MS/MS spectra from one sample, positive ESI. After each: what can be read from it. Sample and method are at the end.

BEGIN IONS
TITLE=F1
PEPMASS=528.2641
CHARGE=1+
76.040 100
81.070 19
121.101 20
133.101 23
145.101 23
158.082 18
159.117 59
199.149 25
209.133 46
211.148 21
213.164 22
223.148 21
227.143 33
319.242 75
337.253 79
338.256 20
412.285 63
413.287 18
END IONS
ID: Low-mass fragments fit 159.117 C12H15+, 158.082 C7H12NO3+, 145.101 C11H13+, 133.101 C10H13+, 121.101 C9H13+, 81.070 C6H9+, 76.040 C2H6NO2+. RT 3.7 min.

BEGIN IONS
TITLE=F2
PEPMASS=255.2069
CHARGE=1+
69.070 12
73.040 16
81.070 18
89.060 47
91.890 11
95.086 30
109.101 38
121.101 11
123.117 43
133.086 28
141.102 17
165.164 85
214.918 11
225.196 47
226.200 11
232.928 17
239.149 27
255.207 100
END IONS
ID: Ion formula probably C14H27N2O2+. RT 3.7 min.
Assigned peaks: 255.207: C14H27N2O2+ precursor | 225.196: C13H25N2O+ loss of CH2O | 165.164: C12H21+ loss of C2H6N2O2 | 141.102: C7H13N2O+ | 123.117: C9H15+ | 121.101: C9H13+ | 109.101: C8H13+ | 95.086: C7H11+ | 81.070: C6H9+ | 73.040: C2H5N2O+ | 69.070: C5H9+

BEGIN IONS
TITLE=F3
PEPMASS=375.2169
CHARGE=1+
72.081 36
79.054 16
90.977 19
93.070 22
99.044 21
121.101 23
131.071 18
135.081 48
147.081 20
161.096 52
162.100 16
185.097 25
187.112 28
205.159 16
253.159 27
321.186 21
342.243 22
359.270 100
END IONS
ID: Composition C22H31O5+; not identified further. Class: Steroids and steroid derivatives. RT 3.7 min.
Assigned peaks: 321.186: C22H25O2+ loss of 3 H2O | 253.159: C18H21O+ | 205.159: C14H21O+ | 187.112: C13H15O+ | 185.097: C13H13O+ | 161.096: C11H13O+ | 147.081: C10H11O+ | 135.081: C9H11O+ | 131.071: C6H11O3+ | 121.101: C9H13+ | 99.044: C5H7O2+ | 93.070: C7H9+ | 79.054: C6H7+

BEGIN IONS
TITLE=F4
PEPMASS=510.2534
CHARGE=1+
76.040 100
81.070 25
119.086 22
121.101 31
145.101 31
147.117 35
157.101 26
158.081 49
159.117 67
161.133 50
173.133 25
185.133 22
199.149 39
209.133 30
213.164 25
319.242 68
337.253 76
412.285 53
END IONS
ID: Ion formula probably C26H40NO7S+. Class: Steroids and steroid derivatives. RT 3.7 min.
Assigned peaks: 412.285: C26H38NO3+ loss of H2O4S | 337.253: C24H33O+ | 319.242: C24H31+ | 213.164: C16H21+ | 209.133: C16H17+ | 199.149: C15H19+ | 185.133: C14H17+ | 173.133: C13H17+ | 161.133: C12H17+ | 159.117: C12H15+ | 158.081: C7H12NO3+ | 157.101: C12H13+ | 147.117: C11H15+ | 145.101: C11H13+ | 121.101: C9H13+ | 119.086: C9H11+ | 81.070: C6H9+ | 76.040: C2H6NO2+

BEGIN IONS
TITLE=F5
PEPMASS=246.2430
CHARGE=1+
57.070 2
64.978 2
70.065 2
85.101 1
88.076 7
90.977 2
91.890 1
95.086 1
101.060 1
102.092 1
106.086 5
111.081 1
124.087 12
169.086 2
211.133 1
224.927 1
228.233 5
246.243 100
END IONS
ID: Composition C14H32NO2+; not identified further. Class: Fatty Acyls. RT 3.7 min.
Assigned peaks: 246.243: C14H32NO2+ precursor | 228.233: C14H30NO+ loss of H2O | 111.081: C7H11O+ | 101.060: C5H9O2+ | 95.086: C7H11+ | 85.101: C6H13+ | 57.070: C4H9+

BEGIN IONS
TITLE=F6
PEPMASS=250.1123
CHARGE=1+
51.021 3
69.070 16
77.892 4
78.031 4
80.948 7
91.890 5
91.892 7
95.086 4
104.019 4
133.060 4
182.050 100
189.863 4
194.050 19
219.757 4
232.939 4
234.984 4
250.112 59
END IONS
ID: Likely formula C11H15N5S ([M+H]+, ion C11H16N5S+). A better scan would help confirm this. RT 3.8 min.
Assigned peaks: 250.112: C11H16N5S+ precursor | 194.050: C7H8N5S+ loss of C4H8 | 182.050: C6H8N5S+ loss of C5H8 | 95.086: C7H11+ | 69.070: C5H9+
Possible structures for C11H15N5S [M+H]+ (probability): N-(3-methylbut-2-enyl)-2-methylsulfanyl-7H-purin-6-amine, CSc1nc(NCC=C(C)C)c2[nH]cnc2n1 (0.30) | other (0.70)

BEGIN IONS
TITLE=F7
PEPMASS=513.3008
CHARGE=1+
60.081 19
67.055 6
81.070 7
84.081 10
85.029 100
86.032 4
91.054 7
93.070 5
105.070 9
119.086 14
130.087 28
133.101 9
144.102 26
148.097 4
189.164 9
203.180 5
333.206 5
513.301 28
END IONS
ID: Low-mass fragments fit 144.102 C7H14NO2+, 133.101 C10H13+, 130.087 C6H12NO2+, 119.086 C9H11+, 105.070 C8H9+, 93.070 C7H9+, 91.054 C7H7+, 85.029 C4H5O2+, 84.081 C5H10N+, 81.070 C6H9+, 67.055 C5H7+, 60.081 C3H10N+. Ranked ion formulas (unconfirmed): C22H45N2O11+ 0.08. RT 3.8 min.

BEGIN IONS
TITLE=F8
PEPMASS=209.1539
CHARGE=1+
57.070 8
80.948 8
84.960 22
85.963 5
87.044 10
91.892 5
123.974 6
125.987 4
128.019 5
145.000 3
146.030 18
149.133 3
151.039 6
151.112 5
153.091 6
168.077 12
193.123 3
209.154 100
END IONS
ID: Ion formula probably C13H21O2+. A better scan would help confirm this. RT 3.8 min.

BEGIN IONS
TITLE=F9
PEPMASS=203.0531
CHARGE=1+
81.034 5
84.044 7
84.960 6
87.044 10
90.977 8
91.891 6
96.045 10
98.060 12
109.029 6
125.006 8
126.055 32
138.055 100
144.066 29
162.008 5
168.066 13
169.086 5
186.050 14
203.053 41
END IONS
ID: Composition C12H11OS+; not identified further. A better scan would help confirm this. Some main peaks are unassigned, so the spectrum may be mixed. RT 3.8 min.

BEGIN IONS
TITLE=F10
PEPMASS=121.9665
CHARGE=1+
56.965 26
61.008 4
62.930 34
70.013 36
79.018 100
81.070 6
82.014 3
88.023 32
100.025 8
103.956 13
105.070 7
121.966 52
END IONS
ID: Mass differences fit H2O to 103.956. RT 3.8 min.

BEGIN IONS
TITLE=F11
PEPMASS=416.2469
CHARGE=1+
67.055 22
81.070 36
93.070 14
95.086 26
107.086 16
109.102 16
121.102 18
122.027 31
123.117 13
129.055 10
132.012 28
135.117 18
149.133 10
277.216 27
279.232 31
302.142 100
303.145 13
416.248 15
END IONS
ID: Ion formula probably C21H38NO5S+. A better scan would help confirm this. RT 3.8 min.
Assigned peaks: 416.248: C21H38NO5S+ precursor | 302.142: C14H24NO4S+ | 279.232: C18H31O2+ | 277.216: C18H29O2+ | 149.133: C11H17+ | 135.117: C10H15+ | 132.012: C4H6NO2S+ | 129.055: C6H9O3+ | 123.117: C9H15+ | 122.027: C3H8NO2S+ | 121.102: C9H13+ | 109.102: C8H13+ | 107.086: C8H11+ | 95.086: C7H11+ | 93.070: C7H9+ | 81.070: C6H9+ | 67.055: C5H7+

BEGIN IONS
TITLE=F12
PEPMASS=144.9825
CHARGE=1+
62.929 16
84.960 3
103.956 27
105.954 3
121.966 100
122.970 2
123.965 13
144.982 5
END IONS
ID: Reads as inorganic or metal-containing ion. RT 3.8 min.

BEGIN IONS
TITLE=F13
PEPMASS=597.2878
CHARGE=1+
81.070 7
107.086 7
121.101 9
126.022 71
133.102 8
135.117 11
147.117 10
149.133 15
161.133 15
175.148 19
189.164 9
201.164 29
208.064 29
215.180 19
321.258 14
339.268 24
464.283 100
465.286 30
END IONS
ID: Composition C26H49N2O9S2+; not identified further. Class: Steroids and steroid derivatives. RT 3.8 min.
Assigned peaks: 339.268: C24H35O+ | 215.180: C16H23+ | 208.064: C7H14NO4S+ | 201.164: C15H21+ | 189.164: C14H21+ | 175.148: C13H19+ | 161.133: C12H17+ | 149.133: C11H17+ | 147.117: C11H15+ | 135.117: C10H15+ | 133.102: C10H13+ | 126.022: C2H8NO3S+ | 121.101: C9H13+ | 107.086: C8H11+ | 81.070: C6H9+

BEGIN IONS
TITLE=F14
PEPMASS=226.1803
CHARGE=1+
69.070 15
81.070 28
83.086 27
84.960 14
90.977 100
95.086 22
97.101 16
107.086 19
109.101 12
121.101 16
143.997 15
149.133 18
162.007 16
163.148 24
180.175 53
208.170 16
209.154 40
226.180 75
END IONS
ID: Ion formula probably C13H24NO2+. RT 3.8 min.
Assigned peaks: 226.180: C13H24NO2+ precursor | 209.154: C13H21O2+ loss of NH3 | 208.170: C13H22NO+ loss of H2O | 180.175: C12H22N+ loss of CH2O2 | 163.148: C12H19+ loss of CH5NO2 | 149.133: C11H17+ loss of C2H7NO2 | 121.101: C9H13+ | 109.101: C8H13+ | 107.086: C8H11+ | 97.101: C7H13+ | 95.086: C7H11+ | 83.086: C6H11+ | 81.070: C6H9+ | 69.070: C5H9+

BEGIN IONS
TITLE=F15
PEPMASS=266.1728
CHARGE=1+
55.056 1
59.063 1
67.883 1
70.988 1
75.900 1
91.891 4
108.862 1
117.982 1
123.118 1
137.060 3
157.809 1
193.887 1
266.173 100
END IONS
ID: Composition C13H25NNaO3+; not identified further. This ion alone may not settle the call. RT 3.8 min.

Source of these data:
Sample origin: Homo sapiens
MS platform: Q Exactive
Preparation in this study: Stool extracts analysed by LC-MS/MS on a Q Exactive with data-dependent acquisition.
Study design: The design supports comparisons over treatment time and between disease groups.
Run details: time: week 2; clinical group: Crohn's disease; material: feces
Data set: Untargeted Metabolomics Samples UCSD
Repository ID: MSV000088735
